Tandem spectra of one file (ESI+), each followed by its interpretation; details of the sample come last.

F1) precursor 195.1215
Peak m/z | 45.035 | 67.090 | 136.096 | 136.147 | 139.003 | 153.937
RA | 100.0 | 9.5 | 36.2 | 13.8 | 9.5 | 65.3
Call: Small ions: 136.096 C5H14NO3+. Eluted at 154 s.

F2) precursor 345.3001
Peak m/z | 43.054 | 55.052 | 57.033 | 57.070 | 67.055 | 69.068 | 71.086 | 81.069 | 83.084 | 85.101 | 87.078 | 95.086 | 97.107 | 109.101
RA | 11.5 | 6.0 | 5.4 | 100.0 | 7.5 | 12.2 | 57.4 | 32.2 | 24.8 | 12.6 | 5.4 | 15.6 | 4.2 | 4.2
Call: Tentatively the lipid MG 17:0 (C20H40O4, [M+H]+). Eluted at 185 s.
Peak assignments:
43.054 C3H7+
57.033 C3H5O+
57.070 C4H9+
71.086 C5H11+
81.069 C6H9+
83.084 C6H11+
85.101 C6H13+
95.086 C7H11+
109.101 C8H13+

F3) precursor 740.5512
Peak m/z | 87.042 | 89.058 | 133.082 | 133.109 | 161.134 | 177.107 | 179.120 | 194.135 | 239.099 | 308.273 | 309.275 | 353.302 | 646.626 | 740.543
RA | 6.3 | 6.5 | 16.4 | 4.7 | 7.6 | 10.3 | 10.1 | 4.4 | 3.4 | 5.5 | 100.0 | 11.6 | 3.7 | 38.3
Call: Tentative composition C38H78NO12+. This scan alone may not settle the call. Much of the strong signal is not assigned to this ion. Eluted at 183 s.

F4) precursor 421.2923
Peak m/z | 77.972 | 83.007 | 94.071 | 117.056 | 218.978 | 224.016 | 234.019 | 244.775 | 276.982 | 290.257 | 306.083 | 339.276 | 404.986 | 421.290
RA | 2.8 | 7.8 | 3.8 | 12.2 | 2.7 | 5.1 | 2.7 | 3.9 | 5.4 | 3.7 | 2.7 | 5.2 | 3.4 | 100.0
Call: Ion formula C23H42NaO5+; adduct and structure open. This ion alone may not settle the call. Eluted at 191 s.

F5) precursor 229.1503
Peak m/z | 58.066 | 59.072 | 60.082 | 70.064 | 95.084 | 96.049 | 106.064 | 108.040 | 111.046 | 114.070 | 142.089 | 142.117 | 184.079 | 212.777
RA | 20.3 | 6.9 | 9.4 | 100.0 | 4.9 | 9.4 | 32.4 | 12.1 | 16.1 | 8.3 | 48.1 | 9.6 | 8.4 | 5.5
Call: Small ions: 60.082 C3H10N+, 58.066 C3H8N+. Eluted at 203 s.

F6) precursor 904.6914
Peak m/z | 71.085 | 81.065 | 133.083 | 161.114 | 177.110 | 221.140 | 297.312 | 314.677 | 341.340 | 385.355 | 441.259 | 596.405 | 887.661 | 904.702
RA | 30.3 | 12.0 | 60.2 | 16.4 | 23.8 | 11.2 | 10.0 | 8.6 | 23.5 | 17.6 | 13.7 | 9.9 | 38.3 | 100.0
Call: Precursor loses NH3 to 887.661. Small ions: 71.085 C5H11+. Eluted at 217 s.

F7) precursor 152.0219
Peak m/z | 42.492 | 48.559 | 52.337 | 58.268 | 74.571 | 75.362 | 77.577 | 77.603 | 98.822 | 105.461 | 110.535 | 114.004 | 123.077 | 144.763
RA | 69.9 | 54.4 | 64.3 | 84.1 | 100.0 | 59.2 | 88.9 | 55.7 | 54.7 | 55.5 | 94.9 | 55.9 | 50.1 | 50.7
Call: Tentative composition C4H7KN3O+. This ion alone may not settle the call. Much of the strong signal is not assigned to this ion. Eluted at 165 s.

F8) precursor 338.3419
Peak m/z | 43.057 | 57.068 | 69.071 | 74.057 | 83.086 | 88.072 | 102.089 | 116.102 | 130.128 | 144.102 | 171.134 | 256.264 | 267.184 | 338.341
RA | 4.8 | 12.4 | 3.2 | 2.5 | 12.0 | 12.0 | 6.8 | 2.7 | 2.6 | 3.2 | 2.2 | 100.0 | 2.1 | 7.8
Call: Ion formula C22H44NO+; adduct and structure open. This scan alone may not settle the call. Eluted at 213 s.
Peak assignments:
83.086 C6H11+
256.264 C16H34NO+ (C6H10 lost)
338.341 C22H44NO+ (precursor)

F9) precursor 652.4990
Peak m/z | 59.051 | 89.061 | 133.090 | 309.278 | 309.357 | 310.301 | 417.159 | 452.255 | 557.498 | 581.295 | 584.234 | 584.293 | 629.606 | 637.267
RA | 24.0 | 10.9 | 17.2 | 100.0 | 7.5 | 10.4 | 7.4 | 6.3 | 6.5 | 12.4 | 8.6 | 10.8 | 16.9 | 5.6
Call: Tentative composition C34H70NO10+. Eluted at 171 s.

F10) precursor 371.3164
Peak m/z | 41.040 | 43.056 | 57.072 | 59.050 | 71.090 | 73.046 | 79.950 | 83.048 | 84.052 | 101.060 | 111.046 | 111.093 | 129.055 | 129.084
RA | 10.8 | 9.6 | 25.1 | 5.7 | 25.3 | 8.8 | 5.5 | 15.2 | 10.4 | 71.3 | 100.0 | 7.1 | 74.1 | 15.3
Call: Ion formula C22H43O4+; adduct and structure open. This scan alone may not settle the call. Eluted at 212 s.

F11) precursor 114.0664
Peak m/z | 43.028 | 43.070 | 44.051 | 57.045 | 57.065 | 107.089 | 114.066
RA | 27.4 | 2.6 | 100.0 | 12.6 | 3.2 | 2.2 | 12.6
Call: Ion formula C4H8N3O+; adduct and structure open. Much of the strong signal is not assigned to this ion. Eluted at 200 s.

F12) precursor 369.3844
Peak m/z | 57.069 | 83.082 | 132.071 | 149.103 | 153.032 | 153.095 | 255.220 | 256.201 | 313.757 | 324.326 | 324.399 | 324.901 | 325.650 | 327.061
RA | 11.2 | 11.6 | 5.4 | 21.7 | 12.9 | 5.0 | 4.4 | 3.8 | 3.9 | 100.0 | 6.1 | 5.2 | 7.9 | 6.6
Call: Tentative composition C23H49N2O+. Eluted at 151 s.
Peak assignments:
57.069 C4H9+
324.326 C21H42NO+ (C2H7N lost)
Possible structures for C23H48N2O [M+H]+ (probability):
Stearamidopropyl dimethylamine, CCCCCCCCCCCCCCCCCC(=O)NCCCN(C)C, p=0.36
N-[3-(dimethylamino)propyl]-16-methylheptadecanamide, CC(C)CCCCCCCCCCCCCCC(=O)NCCCN(C)C, p=0.06
something else, p=0.58

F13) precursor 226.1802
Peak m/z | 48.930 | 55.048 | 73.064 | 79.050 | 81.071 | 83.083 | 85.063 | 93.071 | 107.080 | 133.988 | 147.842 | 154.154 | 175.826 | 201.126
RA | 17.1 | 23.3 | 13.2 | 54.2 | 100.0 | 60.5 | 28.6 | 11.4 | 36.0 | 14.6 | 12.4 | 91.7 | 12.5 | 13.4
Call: Tentative composition C13H24NO2+. Much of the strong signal is not assigned to this ion. Eluted at 178 s.

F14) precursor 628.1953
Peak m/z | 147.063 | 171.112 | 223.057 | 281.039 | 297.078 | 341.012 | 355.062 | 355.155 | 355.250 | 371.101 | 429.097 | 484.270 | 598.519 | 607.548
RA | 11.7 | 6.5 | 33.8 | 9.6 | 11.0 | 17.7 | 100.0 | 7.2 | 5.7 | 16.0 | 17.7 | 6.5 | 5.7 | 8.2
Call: Reads as siloxane background ion. This scan alone may not settle the call. Eluted at 201 s.

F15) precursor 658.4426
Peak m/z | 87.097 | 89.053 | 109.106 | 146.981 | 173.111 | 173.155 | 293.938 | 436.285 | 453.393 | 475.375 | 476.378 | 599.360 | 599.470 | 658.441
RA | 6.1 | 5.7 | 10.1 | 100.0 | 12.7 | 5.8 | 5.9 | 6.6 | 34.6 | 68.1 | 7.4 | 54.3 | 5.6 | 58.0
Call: Ion C33H66NNaO8P+, likely [M+Na]+ of C33H66NO8P; structure open. Eluted at 215 s.
Peak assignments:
146.981 C2H5NaO4P+
658.441 C33H66NNaO8P+ (precursor)

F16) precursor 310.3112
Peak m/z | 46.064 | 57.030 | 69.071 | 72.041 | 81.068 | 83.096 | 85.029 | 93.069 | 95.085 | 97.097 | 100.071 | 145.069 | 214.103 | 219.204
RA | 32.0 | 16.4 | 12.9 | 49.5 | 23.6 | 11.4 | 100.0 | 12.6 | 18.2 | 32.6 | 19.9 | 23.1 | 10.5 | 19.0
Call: Tentative composition C20H40NO+. This scan alone may not settle the call. Much of the strong signal is not assigned to this ion. Eluted at 197 s.

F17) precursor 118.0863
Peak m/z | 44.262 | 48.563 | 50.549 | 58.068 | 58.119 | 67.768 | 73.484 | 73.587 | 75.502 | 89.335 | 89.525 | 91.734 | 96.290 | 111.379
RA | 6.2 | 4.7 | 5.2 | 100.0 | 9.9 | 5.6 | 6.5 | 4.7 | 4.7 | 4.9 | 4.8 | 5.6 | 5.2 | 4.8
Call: Tentative composition C5H12NO2+. This scan alone may not settle the call. Much of the strong signal is not assigned to this ion. Eluted at 189 s.

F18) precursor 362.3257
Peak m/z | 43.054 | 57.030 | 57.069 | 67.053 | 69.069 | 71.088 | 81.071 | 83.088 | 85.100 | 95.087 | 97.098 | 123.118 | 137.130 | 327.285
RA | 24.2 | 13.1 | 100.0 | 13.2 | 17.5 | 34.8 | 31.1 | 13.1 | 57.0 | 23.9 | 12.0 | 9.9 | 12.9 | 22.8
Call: Tentative composition C20H44NO4+. This ion alone may not settle the call. Eluted at 186 s.
Peak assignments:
43.054 C3H7+
57.069 C4H9+
67.053 C5H7+
69.069 C5H9+
81.071 C6H9+
85.100 C6H13+

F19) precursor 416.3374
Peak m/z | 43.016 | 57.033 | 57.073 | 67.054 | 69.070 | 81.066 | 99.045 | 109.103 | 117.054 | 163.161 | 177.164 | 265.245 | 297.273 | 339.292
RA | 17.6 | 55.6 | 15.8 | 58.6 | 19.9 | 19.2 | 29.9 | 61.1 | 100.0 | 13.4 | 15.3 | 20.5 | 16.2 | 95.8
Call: Tentative composition C23H46NO5+. Eluted at 200 s.

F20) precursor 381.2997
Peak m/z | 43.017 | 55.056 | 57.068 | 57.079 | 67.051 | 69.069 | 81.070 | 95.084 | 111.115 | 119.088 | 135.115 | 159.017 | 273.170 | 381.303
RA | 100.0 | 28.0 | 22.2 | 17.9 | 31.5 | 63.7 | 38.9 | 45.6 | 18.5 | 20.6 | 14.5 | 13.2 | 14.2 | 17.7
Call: Tentative composition C23H41O4+. Eluted at 192 s.
Peak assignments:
43.017 C2H3O+
69.069 C5H9+
81.070 C6H9+
95.084 C7H11+
135.115 C10H15+

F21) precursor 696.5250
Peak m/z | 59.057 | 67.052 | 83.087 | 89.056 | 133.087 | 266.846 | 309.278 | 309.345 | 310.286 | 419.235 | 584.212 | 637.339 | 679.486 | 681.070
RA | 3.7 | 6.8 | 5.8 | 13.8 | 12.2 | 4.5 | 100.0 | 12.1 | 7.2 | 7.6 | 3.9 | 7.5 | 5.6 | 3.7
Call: Tentative composition C36H74NO11+. Eluted at 182 s.
Peak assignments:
309.278 C20H37O2+
Possible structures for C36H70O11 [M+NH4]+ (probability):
CCCCCCCCC=CCCCCCCCC(=O)OCCOCCOCCOCCOCCOCCOCCOCCOCCO, p=0.14
something else, p=0.86

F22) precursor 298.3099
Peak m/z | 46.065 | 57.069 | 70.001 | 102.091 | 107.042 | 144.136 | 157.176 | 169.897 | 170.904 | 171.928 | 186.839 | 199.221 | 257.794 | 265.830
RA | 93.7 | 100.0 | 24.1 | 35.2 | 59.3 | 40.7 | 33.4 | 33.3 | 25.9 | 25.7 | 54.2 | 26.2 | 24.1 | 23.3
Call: Small ions: 57.069 C4H9+, 46.065 C2H8N+. Eluted at 201 s.

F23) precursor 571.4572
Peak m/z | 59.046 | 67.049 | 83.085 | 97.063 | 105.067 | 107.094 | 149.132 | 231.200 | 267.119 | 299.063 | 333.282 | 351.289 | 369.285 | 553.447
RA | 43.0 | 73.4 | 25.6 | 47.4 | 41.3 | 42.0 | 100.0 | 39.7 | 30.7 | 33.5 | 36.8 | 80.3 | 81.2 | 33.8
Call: Precursor loses H2O to 553.447. Small ions: 149.132 C11H17+, 83.085 C6H11+. Eluted at 187 s.

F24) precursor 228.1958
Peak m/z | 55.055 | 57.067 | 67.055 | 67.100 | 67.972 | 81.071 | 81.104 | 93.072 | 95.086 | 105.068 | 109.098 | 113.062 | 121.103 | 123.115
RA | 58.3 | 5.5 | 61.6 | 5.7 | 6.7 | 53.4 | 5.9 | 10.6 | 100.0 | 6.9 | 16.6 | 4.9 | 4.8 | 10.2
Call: Ion formula C13H26NO2+; adduct and structure open. This scan alone may not settle the call. Eluted at 177 s.
Peak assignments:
55.055 C4H7+
67.055 C5H7+
95.086 C7H11+

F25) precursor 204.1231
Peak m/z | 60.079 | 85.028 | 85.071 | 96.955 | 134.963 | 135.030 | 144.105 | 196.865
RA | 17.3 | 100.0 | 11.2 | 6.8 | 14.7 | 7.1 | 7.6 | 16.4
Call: Tentative composition C9H18NO4+. This spectrum alone may not be enough to confirm it. Eluted at 203 s.
Peak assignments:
60.079 C3H10N+
85.028 C4H5O2+

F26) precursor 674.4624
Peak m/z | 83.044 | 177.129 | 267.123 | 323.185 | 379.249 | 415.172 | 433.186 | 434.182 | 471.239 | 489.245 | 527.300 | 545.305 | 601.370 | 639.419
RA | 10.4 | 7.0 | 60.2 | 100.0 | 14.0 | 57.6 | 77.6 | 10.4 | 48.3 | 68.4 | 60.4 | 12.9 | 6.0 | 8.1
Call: Tentatively CC(C)(C)c1cc(CCC(=O)OCC(CO)(CO)COC(=O)CCc2cc(C(C)(C)C)c(O)c(C(C)(C)C)c2)cc(C(C)(C)C)c1O (C39H60O8, [M+NH4]+). Likely class: Benzene and substituted derivatives. Eluted at 163 s.
Peak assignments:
267.123 C14H19O5+
323.185 C18H27O5+
433.186 C23H29O8+
434.182 C22H28NO8+
489.245 C27H37O8+
545.305 C31H45O8+
601.370 C35H53O8+ (C4H11N lost)
639.419 C39H59O7+ (H2O + NH3 lost)
Possible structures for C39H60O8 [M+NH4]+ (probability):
CC(C)(C)c1cc(CCC(=O)OCC(CO)(CO)COC(=O)CCc2cc(C(C)(C)C)c(O)c(C(C)(C)C)c2)cc(C(C)(C)C)c1O, p=0.69
something else, p=0.31

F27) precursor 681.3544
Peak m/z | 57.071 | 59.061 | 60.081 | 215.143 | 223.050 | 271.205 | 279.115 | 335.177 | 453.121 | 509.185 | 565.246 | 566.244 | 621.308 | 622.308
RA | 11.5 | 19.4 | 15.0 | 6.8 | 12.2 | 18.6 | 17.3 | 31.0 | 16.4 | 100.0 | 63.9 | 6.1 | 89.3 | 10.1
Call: Small ions: 60.081 C3H10N+, 59.061 C2H7N2+. Eluted at 220 s.

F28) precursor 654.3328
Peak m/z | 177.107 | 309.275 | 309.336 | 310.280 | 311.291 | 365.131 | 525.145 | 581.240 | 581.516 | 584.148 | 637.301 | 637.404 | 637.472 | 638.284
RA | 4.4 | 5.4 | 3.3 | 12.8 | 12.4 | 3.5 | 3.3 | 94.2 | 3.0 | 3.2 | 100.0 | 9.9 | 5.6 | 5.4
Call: Ion C33H54NO8P2+, likely [M+NH4]+ of C33H50O8P2; structure open. This scan alone may not settle the call. Eluted at 174 s.
Peak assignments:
309.275 C20H37O2+
581.240 C29H43O8P2+ (C4H11N lost)
637.301 C33H51O8P2+ (NH3 lost)
Possible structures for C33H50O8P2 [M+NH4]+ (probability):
CC(C)(C)c1ccc(OP2(=O)OCC3(CO2)COP(=O)(Oc2ccc(C(C)(C)C)cc2C(C)(C)C)OC3)c(C(C)(C)C)c1, p=0.28
something else, p=0.72

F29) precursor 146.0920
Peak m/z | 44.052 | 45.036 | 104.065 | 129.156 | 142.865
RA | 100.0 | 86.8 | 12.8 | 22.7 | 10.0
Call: Tentative composition C5H12N3O2+. Much of the strong signal is not assigned to this ion. Eluted at 155 s.

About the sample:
Preparation in this study: Urine frozen at -80 C; analysed by Q-TOF LC-MS/MS in positive mode; pooled group samples injected at two volumes.
Run details: run type: pooled QC; method: Q-TOF LC-MS/MS positive mode
Data set: Metabolomics Workbench ST000329 - GNPS - Minimal change disease and focal segmental sclerosis in urine
